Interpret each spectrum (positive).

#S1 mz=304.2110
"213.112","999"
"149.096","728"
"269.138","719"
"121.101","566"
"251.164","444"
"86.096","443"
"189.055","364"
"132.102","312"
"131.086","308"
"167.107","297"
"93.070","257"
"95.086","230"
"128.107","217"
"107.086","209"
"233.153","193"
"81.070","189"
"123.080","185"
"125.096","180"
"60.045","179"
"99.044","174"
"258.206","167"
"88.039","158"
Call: C15H30NO5+; most likely C15H29NO5 as [M+H]+. No structure assigned. A better scan would help confirm this. Retention 139 s.
Peak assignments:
- 258.206 = C14H28NO3+ loss of CH2O2
- 251.164 = C15H23O3+ loss of 2 H2O + NH3
- 233.153 = C15H21O2+ loss of H9NO3
- 167.107 = C10H15O2+ loss of C5H15NO3
- 149.096 = C10H13O+ loss of C5H17NO4
- 132.102 = C6H14NO2+ loss of C9H16O3
- 131.086 = C10H11+ loss of C5H19NO5
- 128.107 = C7H14NO+ loss of C8H16O4
- 125.096 = C8H13O+ loss of C7H17NO4
- 123.080 = C8H11O+ loss of C7H19NO4
- 107.086 = C8H11+ loss of C7H19NO5
- 99.044 = C5H7O2+
- 95.086 = C7H11+
- 93.070 = C7H9+
- 88.039 = C3H6NO2+
- 86.096 = C5H12N+
- 81.070 = C6H9+
- 60.045 = C2H6NO+

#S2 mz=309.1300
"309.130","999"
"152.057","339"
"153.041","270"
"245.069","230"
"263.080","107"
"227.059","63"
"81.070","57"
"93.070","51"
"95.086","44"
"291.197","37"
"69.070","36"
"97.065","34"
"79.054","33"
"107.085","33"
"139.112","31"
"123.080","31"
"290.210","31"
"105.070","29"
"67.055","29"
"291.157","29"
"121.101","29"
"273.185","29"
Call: Ion formula probably C14H22NaO6+. Another ion of the same compound would help confirm this. Retention 140 s.

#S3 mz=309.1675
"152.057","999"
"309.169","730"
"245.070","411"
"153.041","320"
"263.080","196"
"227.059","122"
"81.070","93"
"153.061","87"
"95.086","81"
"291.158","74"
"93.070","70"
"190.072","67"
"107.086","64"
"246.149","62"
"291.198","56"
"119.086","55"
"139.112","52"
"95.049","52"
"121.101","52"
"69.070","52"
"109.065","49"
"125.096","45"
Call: Ion formula probably C17H25O5+. A better scan would help confirm this. Much of the strong signal is not assigned to this ion. Retention 141 s.

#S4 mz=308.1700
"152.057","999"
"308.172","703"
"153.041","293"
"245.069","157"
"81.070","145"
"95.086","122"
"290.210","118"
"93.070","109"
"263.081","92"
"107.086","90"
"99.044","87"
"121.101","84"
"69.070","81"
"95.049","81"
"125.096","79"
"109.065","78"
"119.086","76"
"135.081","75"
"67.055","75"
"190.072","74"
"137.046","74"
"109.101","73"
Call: Ion formula probably C13H26NO7+. Another ion of the same compound would help confirm this. Retention 142 s.

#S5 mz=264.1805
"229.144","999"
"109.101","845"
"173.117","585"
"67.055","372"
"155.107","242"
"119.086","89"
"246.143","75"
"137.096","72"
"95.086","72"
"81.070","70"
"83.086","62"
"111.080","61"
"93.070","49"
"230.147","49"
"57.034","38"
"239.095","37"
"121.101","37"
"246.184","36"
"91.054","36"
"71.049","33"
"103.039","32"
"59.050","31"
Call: Tentatively the lipid MG 9:1;O (C12H22O5, [M+NH4]+). Retention 143 s.
Peak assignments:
- 229.144 = C12H21O4+ loss of H2O + NH3
- 173.117 = C9H17O3+ loss of C3H9NO2
- 155.107 = C9H15O2+ loss of C3H11NO3
- 137.096 = C9H13O+ loss of C3H13NO4
- 119.086 = C9H11+ loss of C3H15NO5
- 111.080 = C7H11O+ loss of C5H15NO4
- 109.101 = C8H13+ loss of C4H13NO5
- 95.086 = C7H11+ loss of C5H15NO5
- 93.070 = C7H9+ loss of C5H17NO5
- 83.086 = C6H11+ loss of C6H15NO5
- 81.070 = C6H9+ loss of C6H17NO5
- 67.055 = C5H7+ loss of C7H19NO5

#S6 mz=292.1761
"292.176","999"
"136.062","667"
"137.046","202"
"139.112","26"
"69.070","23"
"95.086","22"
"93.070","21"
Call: Low-mass fragments fit 137.046 C5H5N4O+, 136.062 C5H6N5+. Possible markers: 136.062 (protonated adenine). Tentative formulas, best first: C14H22N5O2+, score 0.27. Retention 143 s.

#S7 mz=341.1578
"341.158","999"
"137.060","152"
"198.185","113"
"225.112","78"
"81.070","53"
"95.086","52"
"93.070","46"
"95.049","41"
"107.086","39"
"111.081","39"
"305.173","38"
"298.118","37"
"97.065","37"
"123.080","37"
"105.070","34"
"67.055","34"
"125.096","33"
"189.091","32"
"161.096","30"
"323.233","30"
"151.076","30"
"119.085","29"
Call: Ion formula probably C15H26NaO7+. This spectrum alone may not be enough to confirm it. Retention 144 s.
Peak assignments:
- 341.158 = C15H26NaO7+ (precursor)
- 225.112 = C12H17O4+ loss of C3H9NaO3
- 189.091 = C12H13O2+ loss of C3H13NaO5
- 161.096 = C11H13O+ loss of C4H13NaO6
- 151.076 = C9H11O2+ loss of C6H15NaO5
- 137.060 = C8H9O2+
- 125.096 = C8H13O+
- 123.080 = C8H11O+
- 119.085 = C9H11+
- 111.081 = C7H11O+
- 107.086 = C8H11+
- 105.070 = C8H9+
- 97.065 = C6H9O+
- 95.086 = C7H11+
- 95.049 = C6H7O+
- 93.070 = C7H9+
- 81.070 = C6H9+
- 67.055 = C5H7+

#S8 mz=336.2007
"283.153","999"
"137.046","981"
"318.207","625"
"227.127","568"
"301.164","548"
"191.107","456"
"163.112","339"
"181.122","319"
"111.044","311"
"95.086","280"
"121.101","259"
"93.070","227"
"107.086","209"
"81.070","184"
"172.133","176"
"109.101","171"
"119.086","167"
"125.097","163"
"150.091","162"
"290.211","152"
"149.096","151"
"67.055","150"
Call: C15H30NO7+; most likely C15H26O7 as [M+NH4]+. No structure assigned. Retention 144 s.
Peak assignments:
- 301.164 = C15H25O6+ loss of H2O + NH3
- 283.153 = C15H23O5+ loss of 2 H2O + NH3
- 227.127 = C12H19O4+ loss of C3H11NO3
- 191.107 = C12H15O2+ loss of C3H15NO5
- 181.122 = C11H17O2+ loss of C4H13NO5
- 172.133 = C9H18NO2+ loss of C6H12O5
- 163.112 = C11H15O+ loss of C4H15NO6
- 150.091 = C9H12NO+ loss of C6H18O6
- 149.096 = C10H13O+ loss of C5H17NO6
- 125.097 = C8H13O+
- 119.086 = C9H11+
- 111.044 = C6H7O2+
- 109.101 = C8H13+
- 107.086 = C8H11+
- 95.086 = C7H11+
- 93.070 = C7H9+
- 81.070 = C6H9+
- 67.055 = C5H7+

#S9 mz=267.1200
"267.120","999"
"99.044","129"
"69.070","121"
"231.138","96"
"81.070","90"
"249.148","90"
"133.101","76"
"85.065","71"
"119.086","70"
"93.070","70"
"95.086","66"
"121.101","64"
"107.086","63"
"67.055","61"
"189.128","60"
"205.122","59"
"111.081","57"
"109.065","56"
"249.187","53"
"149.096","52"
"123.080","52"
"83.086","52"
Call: Ion formula probably C12H20NaO5+. Retention 145 s.
Peak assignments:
- 267.120 = C12H20NaO5+ (precursor)
- 149.096 = C10H13O+ loss of C2H7NaO4
- 133.101 = C10H13+ loss of C2H7NaO5
- 123.080 = C8H11O+ loss of C4H9NaO4
- 119.086 = C9H11+ loss of C3H9NaO5
- 111.081 = C7H11O+ loss of C5H9NaO4
- 109.065 = C7H9O+ loss of C5H11NaO4
- 107.086 = C8H11+ loss of C4H9NaO5
- 99.044 = C5H7O2+ loss of C7H13NaO3
- 95.086 = C7H11+ loss of C5H9NaO5
- 93.070 = C7H9+ loss of C5H11NaO5
- 85.065 = C5H9O+ loss of C7H11NaO4
- 83.086 = C6H11+ loss of C6H9NaO5
- 81.070 = C6H9+ loss of C6H11NaO5
- 69.070 = C5H9+ loss of C7H11NaO5
- 67.055 = C5H7+

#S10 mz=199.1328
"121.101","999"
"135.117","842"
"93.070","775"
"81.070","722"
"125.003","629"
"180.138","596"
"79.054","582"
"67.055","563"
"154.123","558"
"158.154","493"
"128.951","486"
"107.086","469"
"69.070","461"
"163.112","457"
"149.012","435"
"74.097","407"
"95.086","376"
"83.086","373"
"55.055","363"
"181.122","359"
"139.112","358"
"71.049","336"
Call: Precursor loses H2O to 181.122, 2 H2O to 163.112, C2H4O2 to 139.112, CH2O2 + H2O to 135.117. Low-mass fragments fit 154.123 C9H16NO+, 139.112 C9H15O+, 135.117 C10H15+, 107.086 C8H11+, 95.086 C7H11+, 93.070 C7H9+, 83.086 C6H11+, 81.070 C6H9+, 79.054 C6H7+, 74.097 C4H12N+, 71.049 C4H7O+, 69.070 C5H9+, 67.055 C5H7+, 55.055 C4H7+. Retention 145 s.

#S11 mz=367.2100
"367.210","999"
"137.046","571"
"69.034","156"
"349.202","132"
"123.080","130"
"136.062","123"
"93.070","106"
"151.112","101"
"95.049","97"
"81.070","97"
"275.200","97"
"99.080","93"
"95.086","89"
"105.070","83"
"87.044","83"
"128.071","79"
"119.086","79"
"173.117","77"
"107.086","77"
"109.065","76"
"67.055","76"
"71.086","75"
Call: Composition C20H31O6+; not identified further. A better scan would help confirm this. Retention 146 s.
Peak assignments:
- 367.210 = C20H31O6+ (precursor)
- 349.202 = C20H29O5+ loss of H2O
- 275.200 = C18H27O2+ loss of C2H4O4
- 173.117 = C9H17O3+ loss of C11H14O3
- 151.112 = C10H15O+
- 123.080 = C8H11O+
- 119.086 = C9H11+
- 109.065 = C7H9O+
- 107.086 = C8H11+
- 105.070 = C8H9+
- 99.080 = C6H11O+
- 95.086 = C7H11+
- 95.049 = C6H7O+
- 93.070 = C7H9+
- 87.044 = C4H7O2+
- 81.070 = C6H9+
- 71.086 = C5H11+
- 69.034 = C4H5O+
- 67.055 = C5H7+

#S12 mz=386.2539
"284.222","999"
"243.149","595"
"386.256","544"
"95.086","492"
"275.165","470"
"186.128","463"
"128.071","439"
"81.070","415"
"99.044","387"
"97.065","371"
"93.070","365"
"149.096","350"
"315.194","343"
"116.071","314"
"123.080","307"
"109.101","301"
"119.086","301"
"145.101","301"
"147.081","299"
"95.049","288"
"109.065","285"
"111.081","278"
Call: Ion formula probably C20H36NO6+. Retention 149 s.
Peak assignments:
- 386.256 = C20H36NO6+ (precursor)
- 315.194 = C20H27O3+ loss of H9NO3
- 284.222 = C16H30NO3+ loss of C4H6O3
- 275.165 = C17H23O3+ loss of C3H13NO3
- 186.128 = C13H16N+
- 149.096 = C10H13O+
- 147.081 = C10H11O+
- 145.101 = C11H13+
- 128.071 = C6H10NO2+
- 123.080 = C8H11O+
- 119.086 = C9H11+
- 116.071 = C5H10NO2+
- 111.081 = C7H11O+
- 109.101 = C8H13+
- 109.065 = C7H9O+
- 99.044 = C5H7O2+
- 97.065 = C6H9O+
- 95.086 = C7H11+
- 95.049 = C6H7O+
- 93.070 = C7H9+
- 81.070 = C6H9+

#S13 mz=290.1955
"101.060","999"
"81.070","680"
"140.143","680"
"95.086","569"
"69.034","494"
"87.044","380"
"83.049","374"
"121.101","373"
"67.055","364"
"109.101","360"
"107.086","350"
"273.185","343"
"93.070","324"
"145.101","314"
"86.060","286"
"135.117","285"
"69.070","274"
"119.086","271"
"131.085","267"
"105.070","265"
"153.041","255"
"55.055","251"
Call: Ion formula probably C14H28NO5+. Retention 150 s.
Peak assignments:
- 145.101 = C11H13+ loss of C3H15NO5
- 140.143 = C9H18N+ loss of C5H10O5
- 135.117 = C10H15+ loss of C4H13NO5
- 131.085 = C10H11+ loss of C4H17NO5
- 119.086 = C9H11+ loss of C5H17NO5
- 109.101 = C8H13+ loss of C6H15NO5
- 107.086 = C8H11+ loss of C6H17NO5
- 105.070 = C8H9+ loss of C6H19NO5
- 101.060 = C5H9O2+ loss of C9H19NO3
- 95.086 = C7H11+ loss of C7H17NO5
- 93.070 = C7H9+ loss of C7H19NO5
- 87.044 = C4H7O2+
- 86.060 = C4H8NO+
- 83.049 = C5H7O+
- 81.070 = C6H9+
- 69.070 = C5H9+
- 69.034 = C4H5O+
- 67.055 = C5H7+
- 55.055 = C4H7+

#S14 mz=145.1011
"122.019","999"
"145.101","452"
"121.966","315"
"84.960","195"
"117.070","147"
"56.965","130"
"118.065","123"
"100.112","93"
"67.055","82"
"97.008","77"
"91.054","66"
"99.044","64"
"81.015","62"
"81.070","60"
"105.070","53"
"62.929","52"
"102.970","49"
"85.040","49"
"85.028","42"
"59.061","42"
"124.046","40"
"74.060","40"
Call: Composition C11H13+; not identified further. Possibly formed in the source. Much of the strong signal is not assigned to this ion. Retention 152 s.

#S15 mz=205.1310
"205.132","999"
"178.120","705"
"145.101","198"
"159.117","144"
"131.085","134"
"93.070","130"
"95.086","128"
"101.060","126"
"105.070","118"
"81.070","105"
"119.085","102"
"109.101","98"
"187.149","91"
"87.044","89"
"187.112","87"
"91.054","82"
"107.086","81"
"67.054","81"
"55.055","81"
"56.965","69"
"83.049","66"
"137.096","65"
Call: Ion formula probably C10H18N2NaO+. A better scan would help confirm this. Retention 152 s.
Peak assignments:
- 205.132 = C10H18N2NaO+ (precursor)
- 178.120 = C9H17NNaO+ loss of HCN
- 137.096 = C9H13O+ loss of CH5N2Na
- 131.085 = C10H11+ loss of H7N2NaO
- 119.085 = C9H11+ loss of CH7N2NaO
- 109.101 = C8H13+ loss of C2H5N2NaO
- 107.086 = C8H11+ loss of C2H7N2NaO
- 105.070 = C8H9+ loss of C2H9N2NaO
- 95.086 = C7H11+ loss of C3H7N2NaO
- 93.070 = C7H9+ loss of C3H9N2NaO
- 91.054 = C7H7+ loss of C3H11N2NaO
- 83.049 = C5H7O+ loss of C5H11N2Na
- 81.070 = C6H9+ loss of C4H9N2NaO
- 67.054 = C5H7+ loss of C5H11N2NaO
- 55.055 = C4H7+ loss of C6H11N2NaO

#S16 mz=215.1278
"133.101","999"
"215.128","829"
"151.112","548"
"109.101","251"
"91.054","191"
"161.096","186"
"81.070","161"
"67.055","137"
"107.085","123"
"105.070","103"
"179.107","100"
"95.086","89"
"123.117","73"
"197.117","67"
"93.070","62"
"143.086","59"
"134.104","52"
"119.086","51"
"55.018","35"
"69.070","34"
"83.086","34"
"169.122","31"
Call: Tentatively the lipid FA 11:2;O2 (C11H18O4, [M+H]+). Retention 153 s.
Peak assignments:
- 215.128 = C11H19O4+ (precursor)
- 197.117 = C11H17O3+ loss of H2O
- 179.107 = C11H15O2+ loss of 2 H2O
- 161.096 = C11H13O+ loss of 3 H2O
- 151.112 = C10H15O+ loss of CH2O2 + H2O
- 143.086 = C11H11+ loss of H8O4
- 133.101 = C10H13+ loss of CH6O4
- 123.117 = C9H15+ loss of C2H4O4
- 119.086 = C9H11+ loss of C2H8O4
- 109.101 = C8H13+ loss of C3H6O4
- 107.085 = C8H11+ loss of C3H8O4
- 105.070 = C8H9+ loss of C3H10O4
- 95.086 = C7H11+ loss of C4H8O4
- 93.070 = C7H9+ loss of C4H10O4
- 91.054 = C7H7+ loss of C4H12O4
- 81.070 = C6H9+ loss of C5H10O4
- 67.055 = C5H7+ loss of C6H12O4

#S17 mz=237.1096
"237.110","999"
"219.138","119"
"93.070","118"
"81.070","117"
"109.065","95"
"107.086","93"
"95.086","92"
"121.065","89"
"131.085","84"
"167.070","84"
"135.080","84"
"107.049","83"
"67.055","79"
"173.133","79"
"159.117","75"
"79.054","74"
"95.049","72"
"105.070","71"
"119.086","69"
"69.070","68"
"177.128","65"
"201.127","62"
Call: Composition C11H18NaO4+; not identified further. Another ion of the same compound would help confirm this. Retention 154 s.
Peak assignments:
- 237.110 = C11H18NaO4+ (precursor)
- 167.070 = C9H11O3+ loss of C2H7NaO
- 135.080 = C9H11O+ loss of C2H7NaO3
- 131.085 = C10H11+ loss of CH7NaO4
- 121.065 = C8H9O+ loss of C3H9NaO3
- 119.086 = C9H11+ loss of C2H7NaO4
- 109.065 = C7H9O+ loss of C4H9NaO3
- 107.086 = C8H11+ loss of C3H7NaO4
- 107.049 = C7H7O+ loss of C4H11NaO3
- 105.070 = C8H9+ loss of C3H9NaO4
- 95.086 = C7H11+ loss of C4H7NaO4
- 95.049 = C6H7O+ loss of C5H11NaO3
- 93.070 = C7H9+ loss of C4H9NaO4
- 81.070 = C6H9+ loss of C5H9NaO4
- 79.054 = C6H7+ loss of C5H11NaO4
- 69.070 = C5H9+ loss of C6H9NaO4
- 67.055 = C5H7+ loss of C6H11NaO4

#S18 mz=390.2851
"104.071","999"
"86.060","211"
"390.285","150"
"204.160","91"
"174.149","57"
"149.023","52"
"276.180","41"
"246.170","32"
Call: Ion formula probably C20H40NO6+. A better scan would help confirm this. Retention 154 s.
Peak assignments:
- 390.285 = C20H40NO6+ (precursor)
- 276.180 = C13H26NO5+ loss of C7H14O
- 204.160 = C10H22NO3+ loss of C10H18O3
- 174.149 = C9H20NO2+
- 149.023 = C8H5O3+

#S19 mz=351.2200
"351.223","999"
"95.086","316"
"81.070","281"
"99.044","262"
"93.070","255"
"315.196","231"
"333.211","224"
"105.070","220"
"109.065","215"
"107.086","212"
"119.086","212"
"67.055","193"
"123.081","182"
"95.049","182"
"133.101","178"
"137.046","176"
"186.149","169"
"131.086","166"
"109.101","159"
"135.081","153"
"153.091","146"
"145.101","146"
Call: Ion formula probably C16H32NO7+. The selected precursor is its M+1 isotope peak. Retention 155 s.

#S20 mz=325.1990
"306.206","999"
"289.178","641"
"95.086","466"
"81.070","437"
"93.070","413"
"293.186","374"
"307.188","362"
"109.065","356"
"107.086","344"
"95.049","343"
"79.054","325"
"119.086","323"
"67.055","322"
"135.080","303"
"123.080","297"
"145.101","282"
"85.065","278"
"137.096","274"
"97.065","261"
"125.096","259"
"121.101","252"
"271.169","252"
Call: Precursor loses H2O to 307.188, 2 H2O to 289.178. Low-mass fragments fit 145.101 C11H13+, 125.096 C8H13O+, 123.080 C8H11O+, 119.086 C9H11+, 109.065 C7H9O+, 107.086 C8H11+, 97.065 C6H9O+, 95.086 C7H11+, 95.049 C6H7O+, 93.070 C7H9+, 85.065 C5H9O+, 81.070 C6H9+, 79.054 C6H7+, 67.055 C5H7+. Retention 156 s.

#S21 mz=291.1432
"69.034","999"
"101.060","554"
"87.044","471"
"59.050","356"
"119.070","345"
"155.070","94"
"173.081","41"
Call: Tentatively COC(=O)CC(C)OC(=O)CC(C)OC(=O)CC(C)O (C13H22O7, [M+H]+). Class: Carboxylic acids and derivatives. Retention 159 s.
Candidates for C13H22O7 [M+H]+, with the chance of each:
- COC(=O)CC(C)OC(=O)CC(C)OC(=O)CC(C)O 0.54
- 3-[3-(4-hydroxybutanoyloxy)pentanoyloxy]butanoic acid, CCC(CC(=O)OC(C)CC(=O)O)OC(=O)CCCO 0.04
- none of these 0.42
Peak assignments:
- 173.081 = C8H13O4+ loss of C5H10O3
- 155.070 = C8H11O3+ loss of C5H12O4
- 119.070 = C5H11O3+ loss of C8H12O4
- 101.060 = C5H9O2+ loss of C8H14O5
- 87.044 = C4H7O2+
- 69.034 = C4H5O+
- 59.050 = C3H7O+

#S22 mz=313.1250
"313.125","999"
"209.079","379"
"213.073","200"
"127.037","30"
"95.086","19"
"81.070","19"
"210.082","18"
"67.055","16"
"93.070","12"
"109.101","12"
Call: Tentatively COC(=O)CC(C)OC(=O)CC(C)OC(=O)CC(C)O (C13H22O7, [M+Na]+). Retention 160 s.
Candidates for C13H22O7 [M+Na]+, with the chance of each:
- COC(=O)CC(C)OC(=O)CC(C)OC(=O)CC(C)O 0.58
- none of these 0.42
Peak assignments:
- 313.125 = C13H22NaO7+ (precursor)
- 213.073 = C8H14NaO5+ loss of C5H8O2
- 209.079 = C9H14NaO4+ loss of C4H8O3
- 127.037 = C4H8NaO3+ loss of C9H14O4
- 95.086 = C7H11+
- 81.070 = C6H9+
- 67.055 = C5H7+

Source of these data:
Source given for the study: environmental samples
MS platform: Q Exactive
Preparation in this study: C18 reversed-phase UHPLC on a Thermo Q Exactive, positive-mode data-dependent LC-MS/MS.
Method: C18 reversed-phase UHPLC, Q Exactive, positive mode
Study: EMP 500 Metabolomics
Tags: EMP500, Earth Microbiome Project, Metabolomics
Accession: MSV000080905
